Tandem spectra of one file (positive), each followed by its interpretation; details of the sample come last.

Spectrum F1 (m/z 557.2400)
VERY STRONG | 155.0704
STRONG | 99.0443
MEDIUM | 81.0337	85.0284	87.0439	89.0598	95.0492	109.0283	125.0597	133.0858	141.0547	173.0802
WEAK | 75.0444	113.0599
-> By mass alone: 155.0704 C8H11O3+, 141.0547 C7H9O3+, 133.0858 C6H13O3+, 125.0597 C7H9O2+, 109.0283 C6H5O2+, 99.0443 C5H7O2+, 95.0492 C6H7O+, 89.0598 C4H9O2+, 87.0439 C4H7O2+, 85.0284 C4H5O2+, 81.0337 C5H5O+. Candidate ion formulas, none certain: C31H33N4O6+ 0.09. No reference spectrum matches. tR 267 s.

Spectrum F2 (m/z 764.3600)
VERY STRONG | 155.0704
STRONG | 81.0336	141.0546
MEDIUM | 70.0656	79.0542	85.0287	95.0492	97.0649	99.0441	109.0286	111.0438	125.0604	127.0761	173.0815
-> By mass alone: 155.0704 C8H11O3+, 141.0546 C7H9O3+, 127.0761 C7H11O2+, 125.0604 C7H9O2+, 109.0286 C6H5O2+, 99.0441 C5H7O2+, 97.0649 C6H9O+, 95.0492 C6H7O+, 85.0287 C4H5O2+, 81.0336 C5H5O+, 79.0542 C6H7+, 70.0656 C4H8N+. No formula scored well. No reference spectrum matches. tR 267 s.

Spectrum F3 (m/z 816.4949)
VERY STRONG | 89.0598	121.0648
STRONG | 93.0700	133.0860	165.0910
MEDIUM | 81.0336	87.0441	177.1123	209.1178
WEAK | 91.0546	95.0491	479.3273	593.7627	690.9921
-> Likely formula C38H70O17 ([M+NH4]+, ion C38H74NO17+). (p = 0.76). tR 268 s.
Fragment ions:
  81.0336 = C5H5O+
  87.0441 = C4H7O2+
  89.0598 = C4H9O2+
  91.0546 = C7H7+
  93.0700 = C7H9+
  95.0491 = C6H7O+
  121.0648 = C8H9O+
  133.0860 = C6H13O3+
  165.0910 = C10H13O2+
  177.1123 = C8H17O4+
  209.1178 = C12H17O3+
Chance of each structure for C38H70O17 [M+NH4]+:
  OCCOCCOCCOCCOCCOCCOCCOCCOCCOCCOCCOCCOCCOCCOCCOCCOc1ccccc1 (in silico) (0.21)
  other (0.79)

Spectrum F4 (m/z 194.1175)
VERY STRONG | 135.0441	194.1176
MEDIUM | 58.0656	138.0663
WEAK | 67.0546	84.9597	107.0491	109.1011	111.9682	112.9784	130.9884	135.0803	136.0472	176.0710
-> [M]+ of C11H16NO2; best candidate, uncertain: (4-carboxyphenyl)methyl-trimethylazanium, C[N+](C)(C)Cc1ccc(C(=O)O)cc1. (p = 0.56). tR 268 s.
Fragment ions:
  58.0656 = C3H8N+
  107.0491 = C7H7O+ (C4H9NO lost)
  135.0441 = C8H7O2+ (C3H9N lost)
  194.1176 = C11H16NO2+ precursor
Chance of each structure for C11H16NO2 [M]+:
  (4-carboxyphenyl)methyl-trimethylazanium, C[N+](C)(C)Cc1ccc(C(=O)O)cc1 (0.56)
  (3-carboxyphenyl)methyl-trimethylazanium, C[N+](C)(C)Cc1cccc(C(=O)O)c1 (0.06)
  other (0.38)

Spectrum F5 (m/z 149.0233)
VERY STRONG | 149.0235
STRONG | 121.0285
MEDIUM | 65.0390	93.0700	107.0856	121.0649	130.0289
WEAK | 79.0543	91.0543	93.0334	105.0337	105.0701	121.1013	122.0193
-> Ion formula C8H5O3+; adduct and structure open. tR 268 s.

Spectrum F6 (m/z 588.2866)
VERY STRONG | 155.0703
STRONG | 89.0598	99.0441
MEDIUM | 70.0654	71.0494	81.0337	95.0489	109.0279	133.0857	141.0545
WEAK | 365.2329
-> Tentative composition C24H46NO15+. Another ion of the same compound would help confirm this. (p = 0.65). tR 268 s.
Fragment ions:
  71.0494 = C4H7O+
  81.0337 = C5H5O+
  89.0598 = C4H9O2+
  95.0489 = C6H7O+
  99.0441 = C5H7O2+
  109.0279 = C6H5O2+
  133.0857 = C6H13O3+
  141.0545 = C7H9O3+
  155.0703 = C8H11O3+
  365.2329 = C21H33O5+

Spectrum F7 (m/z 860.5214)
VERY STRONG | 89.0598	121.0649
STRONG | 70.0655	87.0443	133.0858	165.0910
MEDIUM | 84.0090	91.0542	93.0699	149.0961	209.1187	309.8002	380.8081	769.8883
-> By mass alone: 149.0961 C10H13O+, 133.0858 C6H13O3+, 121.0649 C8H9O+, 93.0699 C7H9+, 91.0542 C7H7+, 89.0598 C4H9O2+, 87.0443 C4H7O2+, 70.0655 C4H8N+. No formula scored well. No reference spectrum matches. tR 270 s.

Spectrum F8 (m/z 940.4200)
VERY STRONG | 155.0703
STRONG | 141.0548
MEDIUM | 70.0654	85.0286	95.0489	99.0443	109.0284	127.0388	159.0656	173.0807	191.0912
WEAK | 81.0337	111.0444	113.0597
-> By mass alone: 155.0703 C8H11O3+, 141.0548 C7H9O3+, 109.0284 C6H5O2+, 99.0443 C5H7O2+, 85.0286 C4H5O2+, 70.0654 C4H8N+. No formula scored well. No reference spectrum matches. tR 271 s.

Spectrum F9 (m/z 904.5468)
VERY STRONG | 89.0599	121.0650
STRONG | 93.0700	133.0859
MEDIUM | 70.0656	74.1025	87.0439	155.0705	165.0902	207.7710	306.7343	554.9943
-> [M+NH4]+ of C42H78O19; best candidate, uncertain: OCCOCCOCCOCCOCCOCCOCCOCCOCCOCCOCCOCCOCCOCCOCCOCCOCCOCCOc1ccccc1. (p = 0.63). tR 271 s.
Fragment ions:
  87.0439 = C4H7O2+
  89.0599 = C4H9O2+
  93.0700 = C7H9+
  121.0650 = C8H9O+
  133.0859 = C6H13O3+
  155.0705 = C8H11O3+
  165.0902 = C10H13O2+
Chance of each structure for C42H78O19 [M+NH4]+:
  OCCOCCOCCOCCOCCOCCOCCOCCOCCOCCOCCOCCOCCOCCOCCOCCOCCOCCOc1ccccc1 (0.63)
  other (0.37)

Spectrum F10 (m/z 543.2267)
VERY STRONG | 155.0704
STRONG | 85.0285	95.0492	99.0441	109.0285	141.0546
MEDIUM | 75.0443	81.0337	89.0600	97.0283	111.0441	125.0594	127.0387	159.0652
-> By mass alone: 155.0704 C8H11O3+, 141.0546 C7H9O3+, 111.0441 C6H7O2+, 109.0285 C6H5O2+, 99.0441 C5H7O2+, 97.0283 C5H5O2+, 95.0492 C6H7O+, 89.0600 C4H9O2+, 85.0285 C4H5O2+, 81.0337 C5H5O+, 75.0443 C3H7O2+. Candidate ion formulas, none certain: C33H32N2NaO4+ 0.29. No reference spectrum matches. tR 273 s.

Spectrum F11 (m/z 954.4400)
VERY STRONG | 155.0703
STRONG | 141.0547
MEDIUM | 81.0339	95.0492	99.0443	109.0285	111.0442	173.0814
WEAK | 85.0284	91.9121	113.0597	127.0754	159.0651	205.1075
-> By mass alone: 155.0703 C8H11O3+, 141.0547 C7H9O3+, 111.0442 C6H7O2+, 109.0285 C6H5O2+, 99.0443 C5H7O2+, 95.0492 C6H7O+, 81.0339 C5H5O+. No formula scored well. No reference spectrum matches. tR 275 s.

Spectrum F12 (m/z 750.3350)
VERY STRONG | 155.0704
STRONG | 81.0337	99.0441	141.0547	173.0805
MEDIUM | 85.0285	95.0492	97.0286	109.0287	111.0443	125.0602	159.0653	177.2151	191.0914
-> By mass alone: 155.0704 C8H11O3+, 141.0547 C7H9O3+, 125.0602 C7H9O2+, 111.0443 C6H7O2+, 109.0287 C6H5O2+, 99.0441 C5H7O2+, 97.0286 C5H5O2+, 95.0492 C6H7O+, 85.0285 C4H5O2+, 81.0337 C5H5O+. Candidate ion formulas, none certain: C37H52NO15+ 0.20. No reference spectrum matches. tR 275 s.

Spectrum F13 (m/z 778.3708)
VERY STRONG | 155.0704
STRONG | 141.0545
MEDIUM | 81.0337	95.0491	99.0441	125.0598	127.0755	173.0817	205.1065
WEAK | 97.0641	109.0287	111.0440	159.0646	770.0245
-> Tentative composition C32H60NO20+. (p = 0.66). tR 275 s.
Fragment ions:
  81.0337 = C5H5O+
  95.0491 = C6H7O+
  99.0441 = C5H7O2+
  109.0287 = C6H5O2+
  111.0440 = C6H7O2+
  125.0598 = C7H9O2+
  127.0755 = C7H11O2+
  141.0545 = C7H9O3+
  155.0704 = C8H11O3+
  159.0646 = C7H11O4+
  173.0817 = C8H13O4+
  205.1065 = C9H17O5+

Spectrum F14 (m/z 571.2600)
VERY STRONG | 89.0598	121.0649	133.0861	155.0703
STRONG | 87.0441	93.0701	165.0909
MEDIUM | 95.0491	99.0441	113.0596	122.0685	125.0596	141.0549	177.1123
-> Likely formula C24H42O15 ([M+H]+, ion C24H43O15+). This scan alone may not settle the call. (p = 0.70). tR 276 s.
Fragment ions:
  87.0441 = C4H7O2+
  89.0598 = C4H9O2+
  93.0701 = C7H9+
  95.0491 = C6H7O+
  99.0441 = C5H7O2+
  113.0596 = C6H9O2+
  121.0649 = C8H9O+
  125.0596 = C7H9O2+
  133.0861 = C6H13O3+
  141.0549 = C7H9O3+
  155.0703 = C8H11O3+
  165.0909 = C10H13O2+
  177.1123 = C8H17O4+
Chance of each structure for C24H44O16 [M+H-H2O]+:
  COCC1OC(OC2C(COC)OC(OC3C(COC)OC(O)C(OC)C3O)C(OC)C2O)C(OC)C(O)C1O (0.10)
  COCC1OC(OC2C(COC)OC(OC3C(COC)OC(O)C(O)C3OC)C(O)C2OC)C(O)C(OC)C1O (0.04)
  COC1C(O)OC(CO)C(OC2OC(CO)C(OC3OC(CO)C(O)C(OC)C3OC)C(OC)C2OC)C1OC (0.03)
  other (0.83)

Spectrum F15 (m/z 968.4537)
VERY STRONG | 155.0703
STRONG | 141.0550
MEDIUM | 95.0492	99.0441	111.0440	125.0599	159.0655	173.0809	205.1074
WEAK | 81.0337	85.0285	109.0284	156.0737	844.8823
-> By mass alone: 159.0655 C7H11O4+, 155.0703 C8H11O3+, 141.0550 C7H9O3+, 125.0599 C7H9O2+, 111.0440 C6H7O2+, 99.0441 C5H7O2+, 95.0492 C6H7O+. No formula scored well. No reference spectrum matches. tR 276 s.

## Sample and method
Source: Homo sapiens
Mass spectrometer: Q Exactive
Study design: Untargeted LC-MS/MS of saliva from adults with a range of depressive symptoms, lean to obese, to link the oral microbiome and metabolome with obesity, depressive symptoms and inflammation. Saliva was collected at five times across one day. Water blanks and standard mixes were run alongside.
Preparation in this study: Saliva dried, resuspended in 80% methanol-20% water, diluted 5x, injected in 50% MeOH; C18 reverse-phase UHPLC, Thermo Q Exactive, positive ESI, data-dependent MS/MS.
Material: saliva
Extract: 80% methanol
Time: 19:00 h
Title: SEED - Saliva Dataset
Tags: saliva, human, SEED
Repository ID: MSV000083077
